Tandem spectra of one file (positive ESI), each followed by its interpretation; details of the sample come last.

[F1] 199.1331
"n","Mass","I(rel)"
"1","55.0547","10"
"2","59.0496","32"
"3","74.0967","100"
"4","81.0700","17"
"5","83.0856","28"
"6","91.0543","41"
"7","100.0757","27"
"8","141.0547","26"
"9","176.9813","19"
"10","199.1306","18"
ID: Best ion formula, uncertain: C11H19O3+. Another ion of the same compound would help confirm this. (p = 0.82). Observed at 3.4 min.
Peaks: m/z 55.0547 C4H7+ | m/z 59.0496 C3H7O+ | m/z 81.0700 C6H9+ | m/z 83.0856 C6H11+ | m/z 91.0543 C7H7+ | m/z 141.0547 C7H9O3+ (C4H10 lost) | m/z 199.1306 C11H19O3+ precursor

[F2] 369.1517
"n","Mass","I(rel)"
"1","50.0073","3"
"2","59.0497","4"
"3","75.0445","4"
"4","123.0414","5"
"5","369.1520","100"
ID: Best ion formula, uncertain: C16H26NaO8+. (p = 0.80). Observed at 3.9 min.
Peaks: m/z 59.0497 C3H7O+ | m/z 75.0445 C3H7O2+ | m/z 123.0414 C5H8NaO2+ | m/z 369.1520 C16H26NaO8+ precursor

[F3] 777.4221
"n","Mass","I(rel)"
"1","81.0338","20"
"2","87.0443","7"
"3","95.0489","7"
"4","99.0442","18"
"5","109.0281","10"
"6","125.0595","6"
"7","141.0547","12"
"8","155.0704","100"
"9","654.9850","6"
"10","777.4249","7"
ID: Tentatively OCCOCCOCCOCCOCCOCCOCCOCCOCCOCCOCCOCCOCCOCCOCCOc1ccccc1 (C36H66O16, [M+Na]+). Class: Phenol ethers. Another ion of the same compound would help confirm this. (p = 0.67). Observed at 4.4 min.
Peaks: m/z 81.0338 C5H5O+ | m/z 87.0443 C4H7O2+ | m/z 95.0489 C6H7O+ | m/z 99.0442 C5H7O2+ | m/z 109.0281 C6H5O2+ | m/z 125.0595 C7H9O2+ | m/z 141.0547 C7H9O3+ | m/z 155.0704 C8H11O3+ | m/z 777.4249 C36H66NaO16+ precursor

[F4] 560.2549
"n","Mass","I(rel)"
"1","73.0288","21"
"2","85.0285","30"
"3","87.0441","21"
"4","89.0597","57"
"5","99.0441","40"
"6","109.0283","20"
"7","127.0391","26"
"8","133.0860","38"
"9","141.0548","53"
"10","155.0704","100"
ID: C22H42NO15+; most likely C22H38O15 as [M+NH4]+. No structure assigned. (p = 0.84). Observed at 4.4 min.
Peaks: m/z 73.0288 C3H5O2+ | m/z 85.0285 C4H5O2+ | m/z 87.0441 C4H7O2+ | m/z 89.0597 C4H9O2+ | m/z 99.0441 C5H7O2+ | m/z 109.0283 C6H5O2+ | m/z 127.0391 C6H7O3+ | m/z 133.0860 C6H13O3+ | m/z 141.0548 C7H9O3+ | m/z 155.0704 C8H11O3+

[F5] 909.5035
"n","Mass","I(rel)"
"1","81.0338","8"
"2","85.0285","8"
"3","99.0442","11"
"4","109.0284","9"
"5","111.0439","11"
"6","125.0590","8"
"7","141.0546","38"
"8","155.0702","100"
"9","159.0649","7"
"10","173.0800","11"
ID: Tentatively OCCOCCOCCOCCOCCOCCOCCOCCOCCOCCOCCOCCOCCOCCOCCOCCOCCOCCOc1ccccc1 (C42H78O19, [M+Na]+). Another ion of the same compound would help confirm this. (p = 0.59). Observed at 4.5 min.
Peaks: m/z 81.0338 C5H5O+ | m/z 85.0285 C4H5O2+ | m/z 99.0442 C5H7O2+ | m/z 109.0284 C6H5O2+ | m/z 111.0439 C6H7O2+ | m/z 125.0590 C7H9O2+ | m/z 141.0546 C7H9O3+ | m/z 155.0702 C8H11O3+ | m/z 159.0649 C7H11O4+ | m/z 173.0800 C8H13O4+

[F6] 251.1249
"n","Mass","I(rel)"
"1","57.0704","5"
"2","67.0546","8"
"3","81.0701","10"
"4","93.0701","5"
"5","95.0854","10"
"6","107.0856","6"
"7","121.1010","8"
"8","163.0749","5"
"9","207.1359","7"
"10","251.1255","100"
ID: Best ion formula, uncertain: C12H20NaO4+. Another ion of the same compound would help confirm this. (p = 0.57). Observed at 4.5 min.
Peaks: m/z 57.0704 C4H9+ | m/z 67.0546 C5H7+ | m/z 81.0701 C6H9+ | m/z 93.0701 C7H9+ | m/z 95.0854 C7H11+ | m/z 107.0856 C8H11+ | m/z 121.1010 C9H13+ | m/z 163.0749 C10H11O2+ (C2H9NaO2 lost) | m/z 207.1359 C11H20NaO2+ (CO2 lost) | m/z 251.1255 C12H20NaO4+ precursor

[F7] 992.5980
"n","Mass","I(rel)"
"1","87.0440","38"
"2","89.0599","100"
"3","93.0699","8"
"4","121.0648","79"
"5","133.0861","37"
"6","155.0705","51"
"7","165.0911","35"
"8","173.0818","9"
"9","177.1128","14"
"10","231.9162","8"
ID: Fragments with one fitting formula: 155.0705 C8H11O3+, 133.0861 C6H13O3+, 121.0648 C8H9O+, 93.0699 C7H9+, 89.0599 C4H9O2+, 87.0440 C4H7O2+. Often a marker: 133.0861 (polyethylene glycol unit), 89.0599 (polyethylene glycol unit); isomers are possible. No confident formula. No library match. Observed at 4.6 min.

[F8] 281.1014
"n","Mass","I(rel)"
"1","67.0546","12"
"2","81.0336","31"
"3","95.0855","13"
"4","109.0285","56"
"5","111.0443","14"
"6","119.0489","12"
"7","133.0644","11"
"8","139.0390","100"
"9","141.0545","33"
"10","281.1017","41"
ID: Best ion formula, uncertain: C14H17O6+. (p = 0.56). Observed at 4.6 min.
Peaks: m/z 67.0546 C5H7+ | m/z 81.0336 C5H5O+ | m/z 95.0855 C7H11+ | m/z 109.0285 C6H5O2+ | m/z 111.0443 C6H7O2+ | m/z 119.0489 C8H7O+ | m/z 133.0644 C9H9O+ | m/z 139.0390 C7H7O3+ | m/z 141.0545 C7H9O3+ | m/z 281.1017 C14H17O6+ precursor

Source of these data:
Organism or sample type: Homo sapiens
Acquired on: Q Exactive
Time: 16:00 h
Material: saliva
Extract: 80% methanol
Title: SEED - Saliva Dataset
Accession: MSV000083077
